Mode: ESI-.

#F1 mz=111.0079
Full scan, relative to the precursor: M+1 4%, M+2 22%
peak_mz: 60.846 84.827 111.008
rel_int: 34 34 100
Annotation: The ion is C5H3O3-. This scan alone may not settle the call. RT = 3.4 min Collision energy 57.

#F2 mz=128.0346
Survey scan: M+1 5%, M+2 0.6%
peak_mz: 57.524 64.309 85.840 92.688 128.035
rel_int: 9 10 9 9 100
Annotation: The ion is C5H6NO3-. This scan alone may not settle the call. RT = 3.4 min Collision energy 57.

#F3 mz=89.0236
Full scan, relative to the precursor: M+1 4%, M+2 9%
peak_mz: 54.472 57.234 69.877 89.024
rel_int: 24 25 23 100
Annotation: Tentative composition C3H5O3-. Possibly formed in the source. RT = 3.3 min Collision energy 57.

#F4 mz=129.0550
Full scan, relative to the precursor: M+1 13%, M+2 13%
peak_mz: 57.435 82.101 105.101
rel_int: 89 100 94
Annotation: Tentative composition C6H9O3-. This scan alone may not settle the call. Much of the strong signal is not assigned to this ion. RT = 3.4 min Collision energy 57.

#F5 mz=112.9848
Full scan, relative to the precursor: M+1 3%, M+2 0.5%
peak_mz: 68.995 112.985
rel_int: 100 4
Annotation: [M-H]- of C2HF3O2, probably Trifluoroacetic acid, O=C(O)C(F)(F)F. This scan alone may not settle the call. Confidence 0.77. RT = 3.3 min Collision energy 57.
Fragment ions: 112.985: C2F3O2- precursor; 68.995: CF3- (loss of CO2)
Ranked candidates for C2HF3O2 [M-H]-: Trifluoroacetic acid, O=C(O)C(F)(F)F, p=77%; something else, p=23%

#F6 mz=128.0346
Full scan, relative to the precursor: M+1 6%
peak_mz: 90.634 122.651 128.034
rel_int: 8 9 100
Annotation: The ion is C5H6NO3-. This scan alone may not settle the call. RT = 3.3 min Collision energy 57.

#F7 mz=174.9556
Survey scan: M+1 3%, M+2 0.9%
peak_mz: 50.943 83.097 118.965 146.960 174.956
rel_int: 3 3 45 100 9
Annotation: Reads as inorganic or metal-containing ion. This scan alone may not settle the call. Confidence 0.78. RT = 3.3 min Collision energy 57.

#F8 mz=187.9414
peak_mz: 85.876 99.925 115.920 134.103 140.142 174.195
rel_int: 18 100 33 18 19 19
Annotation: Reads as inorganic or metal-containing ion. Confidence 0.65. RT = 3.3 min Collision energy 57.

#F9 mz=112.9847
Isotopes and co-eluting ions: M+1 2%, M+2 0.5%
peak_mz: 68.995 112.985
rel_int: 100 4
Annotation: [M-H]- of C2HF3O2, probably Trifluoroacetic acid, O=C(O)C(F)(F)F. This scan alone may not settle the call. Confidence 0.77. RT = 3.4 min Collision energy 57.
Fragment ions: 112.985: C2F3O2- precursor; 68.995: CF3- (loss of CO2)
Ranked candidates for C2HF3O2 [M-H]-: Trifluoroacetic acid, O=C(O)C(F)(F)F, p=77%; something else, p=23%

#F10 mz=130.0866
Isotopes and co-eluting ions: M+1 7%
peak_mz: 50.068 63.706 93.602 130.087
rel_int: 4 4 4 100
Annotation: Tentative composition C6H12NO2-. This scan alone may not settle the call. RT = 3.3 min Collision energy 57.

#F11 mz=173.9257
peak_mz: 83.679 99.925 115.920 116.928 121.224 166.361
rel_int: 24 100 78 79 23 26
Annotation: Reads as metal adduct ion. Confidence 0.86. RT = 3.4 min Collision energy 57.

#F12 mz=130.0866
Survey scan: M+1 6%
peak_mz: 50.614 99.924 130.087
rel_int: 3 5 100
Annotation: Tentative composition C6H12NO2-. This scan alone may not settle the call. RT = 3.4 min Collision energy 57.

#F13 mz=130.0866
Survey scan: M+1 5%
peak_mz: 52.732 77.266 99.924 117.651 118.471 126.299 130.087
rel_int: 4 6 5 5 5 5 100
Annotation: Tentative composition C6H12NO2-. This scan alone may not settle the call. RT = 3.3 min Collision energy 57.

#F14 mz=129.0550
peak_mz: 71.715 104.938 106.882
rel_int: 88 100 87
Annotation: Tentative composition C6H9O3-. This scan alone may not settle the call. Much of the strong signal is not assigned to this ion. The spectrum may be mixed. RT = 3.3 min Collision energy 57.

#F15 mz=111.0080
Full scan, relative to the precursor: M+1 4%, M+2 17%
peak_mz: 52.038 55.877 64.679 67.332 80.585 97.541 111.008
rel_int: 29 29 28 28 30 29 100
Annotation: The ion is C5H3O3-. This scan alone may not settle the call. Much of the strong signal is not assigned to this ion. RT = 3.3 min Collision energy 57.

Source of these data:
Mass spectrometer: Thermo Q Exactive HF hybrid Orbitrap
Preparation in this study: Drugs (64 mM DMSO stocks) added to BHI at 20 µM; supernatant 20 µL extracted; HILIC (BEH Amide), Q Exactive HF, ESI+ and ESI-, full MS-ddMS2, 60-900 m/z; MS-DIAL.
Material: bacterial growth medium
Run type: medium control
Treatment: Enalaprilmaleate
Dose: 20 µM
Medium: Brain Heart Infusion
Data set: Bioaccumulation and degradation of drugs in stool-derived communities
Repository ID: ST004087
